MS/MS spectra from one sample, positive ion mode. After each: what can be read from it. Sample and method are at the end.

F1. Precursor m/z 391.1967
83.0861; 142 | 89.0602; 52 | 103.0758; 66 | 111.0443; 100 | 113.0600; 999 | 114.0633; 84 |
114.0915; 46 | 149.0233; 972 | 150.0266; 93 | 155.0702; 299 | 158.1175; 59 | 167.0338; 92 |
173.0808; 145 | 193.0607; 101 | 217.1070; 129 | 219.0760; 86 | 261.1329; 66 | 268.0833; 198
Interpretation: Low-mass fragments fit 89.0602 C4H9O2+, 83.0861 C6H11+. Eluted at 3.8 min.

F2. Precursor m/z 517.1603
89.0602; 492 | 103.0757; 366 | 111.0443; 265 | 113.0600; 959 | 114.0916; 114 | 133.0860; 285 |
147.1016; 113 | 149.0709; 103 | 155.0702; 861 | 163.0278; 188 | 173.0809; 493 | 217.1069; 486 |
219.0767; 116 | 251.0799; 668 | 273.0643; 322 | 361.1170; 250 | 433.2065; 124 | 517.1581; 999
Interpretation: Low-mass fragments fit 89.0602 C4H9O2+. Eluted at 4.6 min.

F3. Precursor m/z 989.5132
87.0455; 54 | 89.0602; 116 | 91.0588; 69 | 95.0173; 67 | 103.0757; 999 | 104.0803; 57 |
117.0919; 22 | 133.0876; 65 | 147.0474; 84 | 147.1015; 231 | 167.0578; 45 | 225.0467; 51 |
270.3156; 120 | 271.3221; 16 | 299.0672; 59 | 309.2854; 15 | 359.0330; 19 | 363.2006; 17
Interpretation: Low-mass fragments fit 89.0602 C4H9O2+, 87.0455 C4H7O2+. Eluted at 10.6 min.

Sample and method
Organism or sample type: Homo sapiens
Acquired on: Q Exactive
Study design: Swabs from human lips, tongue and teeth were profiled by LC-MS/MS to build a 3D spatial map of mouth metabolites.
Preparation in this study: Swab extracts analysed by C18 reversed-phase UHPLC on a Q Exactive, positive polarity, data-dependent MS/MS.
Material: mouth swab
Method: C18 RP-UHPLC, Q Exactive, positive mode
Study: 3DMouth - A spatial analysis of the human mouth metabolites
Keywords: Human, Swab, Mouth, Teeth
